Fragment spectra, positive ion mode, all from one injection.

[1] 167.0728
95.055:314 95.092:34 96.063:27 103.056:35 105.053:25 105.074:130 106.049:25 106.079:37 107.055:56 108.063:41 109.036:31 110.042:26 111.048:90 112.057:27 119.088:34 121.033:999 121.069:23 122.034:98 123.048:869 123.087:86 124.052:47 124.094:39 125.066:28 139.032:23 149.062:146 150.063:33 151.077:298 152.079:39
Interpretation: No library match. Formula: undetermined. Neutral losses: C2H6O to 121.033. Low-mass fragments fit 151.077 C9H11O2+. Retention 5.4 min.

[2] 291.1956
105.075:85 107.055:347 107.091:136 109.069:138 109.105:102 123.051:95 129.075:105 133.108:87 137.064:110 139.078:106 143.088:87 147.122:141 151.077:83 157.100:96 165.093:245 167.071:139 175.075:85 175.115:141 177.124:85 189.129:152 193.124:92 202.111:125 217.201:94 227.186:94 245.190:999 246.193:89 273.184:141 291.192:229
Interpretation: Ion formula C18H27O3+; adduct and structure open. This scan alone may not settle the call. Retention 5.4 min.

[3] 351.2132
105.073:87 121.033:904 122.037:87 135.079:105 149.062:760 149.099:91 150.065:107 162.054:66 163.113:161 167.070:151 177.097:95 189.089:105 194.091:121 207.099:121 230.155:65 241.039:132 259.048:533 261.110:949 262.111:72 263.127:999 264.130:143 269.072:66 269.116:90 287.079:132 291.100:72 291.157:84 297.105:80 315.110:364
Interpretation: Ion formula probably C18H32NaO5+. This scan alone may not settle the call. Some main peaks are unassigned, so the spectrum may be mixed. Retention 5.4 min.

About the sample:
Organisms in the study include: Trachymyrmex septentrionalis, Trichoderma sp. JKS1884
Mass spectrometer: maXis
Extract: dichloromethane:methanol 2:1
Material: fungus garden
Time: day 4
Treatment: Trichoderma sp. JKS1884
Project: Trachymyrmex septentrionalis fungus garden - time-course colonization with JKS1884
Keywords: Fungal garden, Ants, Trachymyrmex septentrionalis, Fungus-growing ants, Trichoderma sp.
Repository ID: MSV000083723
